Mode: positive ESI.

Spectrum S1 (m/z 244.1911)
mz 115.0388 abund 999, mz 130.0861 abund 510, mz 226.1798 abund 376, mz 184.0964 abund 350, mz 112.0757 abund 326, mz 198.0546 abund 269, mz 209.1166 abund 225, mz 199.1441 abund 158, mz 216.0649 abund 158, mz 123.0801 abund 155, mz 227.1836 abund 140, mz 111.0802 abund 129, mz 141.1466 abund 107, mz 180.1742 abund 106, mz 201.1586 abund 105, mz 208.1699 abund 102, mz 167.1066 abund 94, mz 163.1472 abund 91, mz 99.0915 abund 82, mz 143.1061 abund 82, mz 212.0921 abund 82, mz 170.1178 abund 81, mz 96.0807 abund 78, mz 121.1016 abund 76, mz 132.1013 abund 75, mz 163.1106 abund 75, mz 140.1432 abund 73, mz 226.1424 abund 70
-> Precursor loses H2O to 226.1798, 2 H2O to 208.1699, CH2O2 + H2O to 180.1742. Ion C13H26NO3+, likely [M+H]+ of C13H25NO3; structure open. Retention time: 4.1 min.

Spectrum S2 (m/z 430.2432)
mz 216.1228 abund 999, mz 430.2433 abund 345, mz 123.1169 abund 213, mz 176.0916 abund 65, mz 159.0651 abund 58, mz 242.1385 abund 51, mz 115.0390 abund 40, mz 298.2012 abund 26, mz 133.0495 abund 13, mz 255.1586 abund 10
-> Fragment formulas: 216.1228 C10H18NO4+, 176.0916 C7H14NO4+, 159.0651 C7H11O4+, 123.1169 C9H15+. [M+H]+ of C21H35NO8, probably COC(=O)CCC(=O)OCCN1C(C)(C)CC(OC(=O)CCC(=O)OC)CC1(C)C. Class: Carboxylic acids and derivatives. Retention time: 8.1 min.
Chance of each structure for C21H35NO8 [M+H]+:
COC(=O)CCC(=O)OCCN1C(C)(C)CC(OC(=O)CCC(=O)OC)CC1(C)C, p=0.76
other, p=0.24

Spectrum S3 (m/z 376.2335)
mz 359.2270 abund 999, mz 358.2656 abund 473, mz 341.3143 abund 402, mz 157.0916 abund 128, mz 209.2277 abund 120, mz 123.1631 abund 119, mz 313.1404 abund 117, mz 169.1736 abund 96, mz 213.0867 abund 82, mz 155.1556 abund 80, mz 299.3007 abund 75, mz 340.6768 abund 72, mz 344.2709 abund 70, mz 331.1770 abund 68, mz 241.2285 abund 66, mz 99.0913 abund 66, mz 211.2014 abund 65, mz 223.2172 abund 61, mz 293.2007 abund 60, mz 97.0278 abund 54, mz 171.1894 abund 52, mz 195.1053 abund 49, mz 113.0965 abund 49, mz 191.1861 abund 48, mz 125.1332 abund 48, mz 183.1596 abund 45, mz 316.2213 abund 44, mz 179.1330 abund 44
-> Ion formula probably C18H34NO7+. A better scan would help confirm this. Retention time: 5.1 min.

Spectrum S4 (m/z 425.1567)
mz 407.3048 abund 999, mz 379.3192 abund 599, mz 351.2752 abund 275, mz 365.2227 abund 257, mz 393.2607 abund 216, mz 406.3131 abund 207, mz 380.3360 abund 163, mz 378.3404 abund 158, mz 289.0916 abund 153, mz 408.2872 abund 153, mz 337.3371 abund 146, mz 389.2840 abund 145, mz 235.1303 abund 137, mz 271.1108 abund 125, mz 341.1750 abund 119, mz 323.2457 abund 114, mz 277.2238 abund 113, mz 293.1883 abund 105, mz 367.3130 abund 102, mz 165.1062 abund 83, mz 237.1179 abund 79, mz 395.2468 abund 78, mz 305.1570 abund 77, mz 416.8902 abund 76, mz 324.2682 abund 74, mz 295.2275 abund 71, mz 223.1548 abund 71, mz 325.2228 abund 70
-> Fragment formulas: 341.1750 C21H25O4+, 235.1303 C12H20NaO3+. Ion formula probably C22H26NaO7+. Retention time: 7.7 min.

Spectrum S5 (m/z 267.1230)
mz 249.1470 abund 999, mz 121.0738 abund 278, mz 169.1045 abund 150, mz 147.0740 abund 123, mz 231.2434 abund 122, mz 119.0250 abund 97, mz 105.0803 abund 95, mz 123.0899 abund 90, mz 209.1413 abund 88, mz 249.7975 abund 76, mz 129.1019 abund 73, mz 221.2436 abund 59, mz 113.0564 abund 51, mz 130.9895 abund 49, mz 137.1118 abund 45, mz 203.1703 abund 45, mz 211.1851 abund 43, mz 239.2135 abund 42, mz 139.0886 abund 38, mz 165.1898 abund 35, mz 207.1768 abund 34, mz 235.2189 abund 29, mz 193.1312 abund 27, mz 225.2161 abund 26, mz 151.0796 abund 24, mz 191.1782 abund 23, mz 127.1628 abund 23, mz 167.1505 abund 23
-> Ion formula probably C14H19O5+. A better scan would help confirm this. Some main peaks are unassigned, so the spectrum may be mixed. Retention time: 6.7 min.

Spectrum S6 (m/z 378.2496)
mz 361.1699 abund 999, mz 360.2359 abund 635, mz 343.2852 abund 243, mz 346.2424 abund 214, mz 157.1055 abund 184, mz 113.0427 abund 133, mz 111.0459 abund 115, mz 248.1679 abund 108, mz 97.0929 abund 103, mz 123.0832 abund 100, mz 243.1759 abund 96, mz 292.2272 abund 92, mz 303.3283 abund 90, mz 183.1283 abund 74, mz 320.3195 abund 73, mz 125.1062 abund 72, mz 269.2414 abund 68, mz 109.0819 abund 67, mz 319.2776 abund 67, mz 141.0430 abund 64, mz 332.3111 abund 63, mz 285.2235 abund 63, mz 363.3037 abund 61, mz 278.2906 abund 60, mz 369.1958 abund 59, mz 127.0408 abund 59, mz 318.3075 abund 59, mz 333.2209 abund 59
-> Formula: undetermined. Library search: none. Retention time: 5.4 min.

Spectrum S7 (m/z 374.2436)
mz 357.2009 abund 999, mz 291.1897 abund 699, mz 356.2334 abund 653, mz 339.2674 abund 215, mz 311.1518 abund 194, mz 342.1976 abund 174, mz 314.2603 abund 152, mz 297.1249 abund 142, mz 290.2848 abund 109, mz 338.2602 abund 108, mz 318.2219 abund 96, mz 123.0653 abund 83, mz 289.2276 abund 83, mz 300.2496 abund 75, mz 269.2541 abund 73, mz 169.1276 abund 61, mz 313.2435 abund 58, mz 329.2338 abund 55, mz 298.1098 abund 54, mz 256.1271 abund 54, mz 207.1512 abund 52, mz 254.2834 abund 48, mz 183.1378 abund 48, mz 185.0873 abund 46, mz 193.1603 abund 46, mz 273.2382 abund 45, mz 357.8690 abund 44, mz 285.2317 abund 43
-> Precursor loses H2O to 356.2334. Ion formula probably C21H32N3O3+. This ion alone may not settle the call. Retention time: 5.9 min.

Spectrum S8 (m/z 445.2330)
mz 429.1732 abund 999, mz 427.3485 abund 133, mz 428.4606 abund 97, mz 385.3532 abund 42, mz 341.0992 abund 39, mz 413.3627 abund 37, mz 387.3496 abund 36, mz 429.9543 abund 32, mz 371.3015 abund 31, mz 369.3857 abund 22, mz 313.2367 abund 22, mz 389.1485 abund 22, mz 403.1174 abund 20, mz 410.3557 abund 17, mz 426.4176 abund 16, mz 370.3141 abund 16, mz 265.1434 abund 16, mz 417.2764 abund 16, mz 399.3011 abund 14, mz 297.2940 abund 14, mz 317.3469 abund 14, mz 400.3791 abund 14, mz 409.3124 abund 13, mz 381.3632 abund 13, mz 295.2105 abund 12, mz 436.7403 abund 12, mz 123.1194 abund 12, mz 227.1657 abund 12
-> Reads as siloxane background ion. A better scan would help confirm this. Retention time: 8.6 min.

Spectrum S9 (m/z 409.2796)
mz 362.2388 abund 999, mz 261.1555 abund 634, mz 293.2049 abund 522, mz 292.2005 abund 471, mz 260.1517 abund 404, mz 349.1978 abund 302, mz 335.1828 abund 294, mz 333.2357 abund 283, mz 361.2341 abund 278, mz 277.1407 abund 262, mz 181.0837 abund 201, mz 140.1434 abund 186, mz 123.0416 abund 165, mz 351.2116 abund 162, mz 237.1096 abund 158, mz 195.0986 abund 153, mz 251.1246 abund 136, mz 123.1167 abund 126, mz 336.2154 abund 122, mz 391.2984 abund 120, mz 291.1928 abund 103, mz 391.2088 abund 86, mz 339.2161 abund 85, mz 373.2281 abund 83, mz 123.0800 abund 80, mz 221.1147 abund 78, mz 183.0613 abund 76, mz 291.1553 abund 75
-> Low-mass fragments fit 140.1434 C9H18N+, 123.1167 C9H15+. Formula: undetermined. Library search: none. Retention time: 6.0 min.

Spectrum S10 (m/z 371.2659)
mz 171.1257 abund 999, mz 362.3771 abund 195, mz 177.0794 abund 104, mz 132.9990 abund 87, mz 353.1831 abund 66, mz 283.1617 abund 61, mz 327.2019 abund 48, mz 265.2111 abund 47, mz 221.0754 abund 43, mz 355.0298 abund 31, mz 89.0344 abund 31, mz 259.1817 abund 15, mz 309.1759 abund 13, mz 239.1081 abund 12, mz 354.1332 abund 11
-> Formula candidates: C18H35N4O4+ 0.17. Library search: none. Retention time: 3.7 min.

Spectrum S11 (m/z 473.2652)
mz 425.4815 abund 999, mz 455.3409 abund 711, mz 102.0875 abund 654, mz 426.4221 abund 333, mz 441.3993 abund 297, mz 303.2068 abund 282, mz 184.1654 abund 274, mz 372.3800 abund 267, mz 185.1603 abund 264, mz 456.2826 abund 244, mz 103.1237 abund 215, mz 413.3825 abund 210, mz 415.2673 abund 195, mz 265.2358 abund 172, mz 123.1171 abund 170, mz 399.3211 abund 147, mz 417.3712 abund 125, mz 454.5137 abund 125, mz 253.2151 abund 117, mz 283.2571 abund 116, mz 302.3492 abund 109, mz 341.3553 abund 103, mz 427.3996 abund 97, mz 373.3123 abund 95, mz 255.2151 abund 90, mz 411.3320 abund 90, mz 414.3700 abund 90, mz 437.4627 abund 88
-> Low-mass fragments fit 123.1171 C9H15+, 103.1237 C5H15N2+. Formula: undetermined. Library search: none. Retention time: 8.5 min.

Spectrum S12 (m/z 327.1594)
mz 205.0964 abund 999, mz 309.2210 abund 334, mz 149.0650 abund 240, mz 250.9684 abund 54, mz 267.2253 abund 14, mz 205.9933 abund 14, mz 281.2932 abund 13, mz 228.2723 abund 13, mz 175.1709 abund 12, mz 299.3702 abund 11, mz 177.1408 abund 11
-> The ion is C20H23O4+. A better scan would help confirm this. Some main peaks are unassigned, so the spectrum may be mixed. Retention time: 9.6 min.

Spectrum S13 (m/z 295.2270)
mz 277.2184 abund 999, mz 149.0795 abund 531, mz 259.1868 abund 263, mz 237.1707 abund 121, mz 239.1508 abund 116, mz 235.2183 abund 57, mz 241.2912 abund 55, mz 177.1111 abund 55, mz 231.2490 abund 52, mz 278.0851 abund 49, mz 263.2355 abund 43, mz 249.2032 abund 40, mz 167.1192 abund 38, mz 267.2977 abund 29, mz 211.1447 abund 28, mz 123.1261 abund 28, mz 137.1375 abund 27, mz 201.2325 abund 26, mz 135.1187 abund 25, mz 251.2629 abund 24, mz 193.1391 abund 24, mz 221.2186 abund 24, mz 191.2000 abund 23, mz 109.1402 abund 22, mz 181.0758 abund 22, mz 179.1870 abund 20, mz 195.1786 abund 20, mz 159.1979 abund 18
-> The ion is C18H31O3+. A better scan would help confirm this. Some main peaks are unassigned, so the spectrum may be mixed. Retention time: 9.6 min.

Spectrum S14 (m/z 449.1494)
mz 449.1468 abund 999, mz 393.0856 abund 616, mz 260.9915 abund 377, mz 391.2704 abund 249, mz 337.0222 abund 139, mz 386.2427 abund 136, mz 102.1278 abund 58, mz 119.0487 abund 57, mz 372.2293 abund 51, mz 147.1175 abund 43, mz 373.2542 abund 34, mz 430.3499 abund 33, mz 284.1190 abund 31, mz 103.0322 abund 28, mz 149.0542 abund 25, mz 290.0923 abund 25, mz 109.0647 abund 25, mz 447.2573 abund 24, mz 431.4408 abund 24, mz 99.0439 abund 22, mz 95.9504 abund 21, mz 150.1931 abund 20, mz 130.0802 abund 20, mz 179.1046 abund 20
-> Precursor loses C4H8 to 393.0856. Low-mass fragments fit 147.1175 C11H15+, 102.1278 C6H16N+. Formula: undetermined. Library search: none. Retention time: 6.3 min.

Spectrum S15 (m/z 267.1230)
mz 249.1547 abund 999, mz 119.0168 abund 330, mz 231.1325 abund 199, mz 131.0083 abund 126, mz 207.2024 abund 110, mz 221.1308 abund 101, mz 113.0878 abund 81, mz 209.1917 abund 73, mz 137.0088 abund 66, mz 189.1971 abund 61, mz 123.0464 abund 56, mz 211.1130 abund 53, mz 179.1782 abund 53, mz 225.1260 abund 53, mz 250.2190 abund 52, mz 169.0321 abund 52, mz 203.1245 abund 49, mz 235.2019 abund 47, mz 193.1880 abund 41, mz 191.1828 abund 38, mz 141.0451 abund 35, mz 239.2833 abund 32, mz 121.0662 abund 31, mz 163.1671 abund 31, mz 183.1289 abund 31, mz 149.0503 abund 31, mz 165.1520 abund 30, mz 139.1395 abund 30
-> Ion formula probably C14H19O5+. A better scan would help confirm this. Some main peaks are unassigned, so the spectrum may be mixed. Retention time: 9.3 min.

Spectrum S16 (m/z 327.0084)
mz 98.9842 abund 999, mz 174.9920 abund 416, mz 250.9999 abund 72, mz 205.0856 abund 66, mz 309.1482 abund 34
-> Ion formula probably C9H19Cl3O4P+. Retention time: 8.1 min.
Chance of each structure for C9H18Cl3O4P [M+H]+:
Tris(2-chloropropyl) phosphate, CC(Cl)COP(=O)(OCC(C)Cl)OCC(C)Cl, p=0.19
Tris(1-chloro-2-propyl)phosphate, CC(CCl)OP(=O)(OC(C)CCl)OC(C)CCl, p=0.17
bis(1-chloropropan-2-yl) 2-chloropropyl phosphate, CC(Cl)COP(=O)(OC(C)CCl)OC(C)CCl, p=0.06
1-chloropropan-2-yl bis(2-chloropropyl) phosphate, CC(Cl)COP(=O)(OCC(C)Cl)OC(C)CCl, p=0.04
Tris(3-chloropropyl) phosphate, O=P(OCCCCl)(OCCCCl)OCCCCl, p=0.04
other, p=0.50

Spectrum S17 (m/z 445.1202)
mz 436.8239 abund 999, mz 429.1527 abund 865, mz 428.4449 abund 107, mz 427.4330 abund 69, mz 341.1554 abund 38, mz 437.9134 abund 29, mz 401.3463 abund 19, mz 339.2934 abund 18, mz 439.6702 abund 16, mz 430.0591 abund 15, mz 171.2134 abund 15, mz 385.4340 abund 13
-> Reads as siloxane background ion. A better scan would help confirm this. Retention time: 3.6 min.

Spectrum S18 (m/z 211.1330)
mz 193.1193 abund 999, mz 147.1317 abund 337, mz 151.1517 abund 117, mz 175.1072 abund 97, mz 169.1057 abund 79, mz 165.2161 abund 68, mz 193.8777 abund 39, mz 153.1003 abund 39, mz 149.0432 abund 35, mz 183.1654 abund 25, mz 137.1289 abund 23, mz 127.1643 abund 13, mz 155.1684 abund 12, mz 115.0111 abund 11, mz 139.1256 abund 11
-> The ion is C12H19O3+. A better scan would help confirm this. Retention time: 4.7 min.

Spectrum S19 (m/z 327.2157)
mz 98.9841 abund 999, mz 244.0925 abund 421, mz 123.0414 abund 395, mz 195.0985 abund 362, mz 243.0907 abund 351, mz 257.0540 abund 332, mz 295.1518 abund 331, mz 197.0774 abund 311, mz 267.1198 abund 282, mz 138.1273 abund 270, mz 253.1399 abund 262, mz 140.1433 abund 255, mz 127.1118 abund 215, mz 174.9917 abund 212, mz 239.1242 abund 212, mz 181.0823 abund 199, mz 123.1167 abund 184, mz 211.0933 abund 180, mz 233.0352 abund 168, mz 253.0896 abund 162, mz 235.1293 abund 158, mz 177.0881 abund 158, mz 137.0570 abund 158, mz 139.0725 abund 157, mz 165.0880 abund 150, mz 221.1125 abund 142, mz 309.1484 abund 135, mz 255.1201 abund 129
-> Low-mass fragments fit 140.1433 C9H18N+, 138.1273 C9H16N+, 123.1167 C9H15+. Formula: undetermined. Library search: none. Retention time: 6.1 min.

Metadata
Organism or sample type: Homo sapiens
Mass spectrometer: LTQ Orbitrap Velos
Run details: time: 36 h; treatment: mock infection (control); material: primary lung fibroblasts; method: lipidomics LC-MS/MS, HSST3 column, positive mode
Project: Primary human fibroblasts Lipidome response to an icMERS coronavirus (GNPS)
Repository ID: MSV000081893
